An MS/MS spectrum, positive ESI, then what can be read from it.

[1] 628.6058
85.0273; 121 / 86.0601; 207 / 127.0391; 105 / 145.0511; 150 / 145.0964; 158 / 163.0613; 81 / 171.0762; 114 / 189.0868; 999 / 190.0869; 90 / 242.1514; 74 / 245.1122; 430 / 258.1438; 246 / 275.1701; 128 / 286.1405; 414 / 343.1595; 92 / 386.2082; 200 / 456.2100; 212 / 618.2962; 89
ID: By mass alone: 171.0762 C7H11N2O3+, 145.0511 C7H5N4+, 127.0391 C6H7O3+, 86.0601 C4H8NO+. No formula scored well. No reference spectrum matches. It comes off at 2.6 min.

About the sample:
Organism: Acinonyx jubatus
Acquired on: maXis
Run details: treatment: Special Beef diet; health: healthy; material: feces
Study: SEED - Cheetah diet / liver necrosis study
